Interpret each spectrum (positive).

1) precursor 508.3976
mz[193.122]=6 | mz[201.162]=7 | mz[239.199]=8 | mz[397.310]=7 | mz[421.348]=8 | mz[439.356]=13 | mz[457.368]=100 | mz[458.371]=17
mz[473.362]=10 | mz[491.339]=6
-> C30H54NO5+; most likely C30H50O5 as [M+NH4]+. No structure assigned. RT = 6.1 min

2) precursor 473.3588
mz[121.102]=11 | mz[413.305]=11 [C27H41O3+] | mz[437.335]=23 [C30H45O2+] | mz[439.330]=14 | mz[439.358]=13 | mz[455.319]=34 | mz[455.352]=42 [C30H47O3+] | mz[456.354]=14
mz[457.333]=13 [C29H45O4+] | mz[473.360]=100 [C30H49O4+ (precursor)]
-> Ion formula probably C30H49O4+. Confidence 0.57. RT = 6.2 min

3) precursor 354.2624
mz[109.102]=18 [C8H13+] | mz[182.117]=46 [C10H16NO2+] | mz[200.129]=47 [C10H18NO3+] | mz[201.163]=18 | mz[224.129]=34 [C12H18NO3+] | mz[242.140]=67 [C12H20NO4+] | mz[263.236]=16 [C18H31O+] | mz[312.253]=65 [C18H34NO3+]
mz[319.225]=37 [C20H31O3+] | mz[354.265]=100 [C20H36NO4+ (precursor)]
-> Ion formula probably C20H36NO4+. Confidence 0.59. RT = 6.1 min

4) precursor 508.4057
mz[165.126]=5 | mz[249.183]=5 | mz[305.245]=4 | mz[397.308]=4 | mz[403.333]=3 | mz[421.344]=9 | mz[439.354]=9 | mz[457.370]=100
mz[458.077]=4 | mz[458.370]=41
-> C30H54NO5+; most likely C30H50O5 as [M+NH4]+. No structure assigned. RT = 5.6 min

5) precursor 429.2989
mz[161.132]=9 | mz[175.112]=9 [C12H15O+] | mz[383.290]=9 [C26H39O2+] | mz[393.282]=20 [C27H37O2+] | mz[395.292]=9 | mz[411.289]=40 [C27H39O3+] | mz[411.317]=31 | mz[412.284]=14
mz[412.308]=15 | mz[429.304]=100 [C27H41O4+ (precursor)]
-> Ion formula probably C27H41O4+. Confidence 0.82. RT = 6.0 min

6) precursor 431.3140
mz[135.081]=8 [C9H11O+] | mz[247.169]=15 [C16H23O2+] | mz[311.166]=8 | mz[377.290]=9 | mz[395.299]=20 | mz[397.307]=10 | mz[413.305]=79 [C27H41O3+] | mz[414.312]=22
mz[415.320]=8 | mz[431.316]=100 [C27H43O4+ (precursor)]
-> Ion formula probably C27H43O4+. Confidence 0.81. RT = 6.1 min

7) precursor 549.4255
mz[121.103]=12 | mz[159.118]=9 [C12H15+] | mz[165.092]=9 [C10H13O2+] | mz[226.145]=11 [C12H20NO3+] | mz[337.249]=14 [C19H33N2O3+] | mz[455.347]=22 | mz[513.362]=10 | mz[514.349]=9
mz[515.385]=9 [C31H51N2O4+] | mz[549.420]=100 [C32H57N2O5+ (precursor)]
-> Ion formula probably C32H57N2O5+. This ion alone may not settle the call. Confidence 0.73. RT = 5.7 min

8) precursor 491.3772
mz[123.080]=11 [C8H11O+] | mz[165.127]=12 [C11H17O+] | mz[181.123]=13 [C11H17O2+] | mz[207.138]=14 [C13H19O2+] | mz[269.226]=15 [C20H29+] | mz[397.310]=19 [C27H41O2+] | mz[437.342]=10 [C30H45O2+] | mz[455.352]=100 [C30H47O3+]
mz[456.355]=80 | mz[457.360]=14
-> C30H51O5+; most likely C30H50O5 as [M+H]+. No structure assigned. Confidence 0.77. RT = 5.7 min

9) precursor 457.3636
mz[109.101]=9 [C8H13+] | mz[165.125]=10 | mz[201.162]=10 [C15H21+] | mz[203.180]=9 [C15H23+] | mz[249.184]=21 [C16H25O2+] | mz[421.344]=34 [C30H45O+] | mz[422.347]=10 | mz[439.353]=69 [C30H47O2+]
mz[440.356]=9 | mz[457.365]=100 [C30H49O3+ (precursor)]
-> C30H49O3+; most likely C30H48O3 as [M+H]+. No structure assigned. Confidence 0.85. RT = 5.9 min

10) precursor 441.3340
mz[109.100]=5 [C8H13+] | mz[189.163]=7 [C14H21+] | mz[203.142]=100 [C14H19O+] | mz[204.149]=9 | mz[217.158]=63 [C15H21O+] | mz[218.159]=6 | mz[381.278]=7 [C26H37O2+] | mz[423.330]=22
mz[424.329]=7 | mz[441.338]=72 [C29H45O3+ (precursor)]
-> C29H45O3+; most likely C29H44O3 as [M+H]+. No structure assigned. Class: Prenol lipids. Confidence 0.71. RT = 5.9 min.
Chance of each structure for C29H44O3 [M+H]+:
CC1(C)CCC2=C(C1)C1=CCC3C4(C)CCC(O)C(C)(CO)C4CCC3(C)C1(C)CC2=O (in silico): 11%
CC1(C)CCC2=C(C1)C1(C)CCC3C(C)(CCC4C(C)(C)C(O)C(O)CC34C)C1=CC2=O: 4%
other: 85%

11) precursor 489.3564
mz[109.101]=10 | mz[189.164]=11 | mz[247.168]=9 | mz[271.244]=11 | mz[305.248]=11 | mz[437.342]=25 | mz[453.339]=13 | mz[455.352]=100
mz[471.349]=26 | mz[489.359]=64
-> The ion is C30H49O5+. RT = 6.1 min

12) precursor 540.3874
mz[109.099]=81 | mz[119.084]=54 [C9H11+] | mz[133.099]=60 | mz[147.118]=63 [C11H15+] | mz[159.115]=53 [C12H15+] | mz[161.132]=54 | mz[165.127]=54 [C11H17O+] | mz[173.132]=64 [C13H17+]
mz[437.336]=100 | mz[540.391]=84 [C30H54NO7+ (precursor)]
-> The ion is C30H54NO7+. A better scan would help confirm this. Confidence 0.91. RT = 5.7 min

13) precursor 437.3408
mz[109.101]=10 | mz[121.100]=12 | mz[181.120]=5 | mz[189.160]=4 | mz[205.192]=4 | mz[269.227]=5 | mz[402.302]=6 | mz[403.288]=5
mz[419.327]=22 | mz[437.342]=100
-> Ion formula probably C30H45O2+. A better scan would help confirm this. RT = 5.7 min

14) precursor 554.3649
mz[107.086]=75 [C8H11+] | mz[109.062]=63 | mz[109.101]=100 [C8H13+] | mz[119.084]=76 [C9H11+] | mz[135.114]=88 | mz[145.098]=82 | mz[147.113]=80 | mz[207.169]=84
mz[503.339]=71 | mz[519.333]=72 [C30H47O7+]
-> Ion formula probably C30H52NO8+. A better scan would help confirm this. Confidence 0.81. RT = 6.0 min

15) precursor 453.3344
mz[133.099]=8 | mz[157.101]=11 [C12H13+] | mz[203.141]=9 [C14H19O+] | mz[215.139]=10 | mz[233.154]=8 [C15H21O2+] | mz[377.284]=12 [C27H37O+] | mz[395.292]=14 [C27H39O2+] | mz[435.328]=33 [C30H43O2+]
mz[437.340]=11 | mz[453.336]=100 [C30H45O3+ (precursor)]
-> Ion formula probably C30H45O3+. Confidence 0.79. RT = 5.6 min

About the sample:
Organism or sample type: Euphorbia milii
Mass spectrometer: Maxis II q-TOF
Preparation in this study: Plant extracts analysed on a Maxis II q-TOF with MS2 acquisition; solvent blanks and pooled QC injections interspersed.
Title: Various plant parts
Tags: Euphorbia, LC-MS
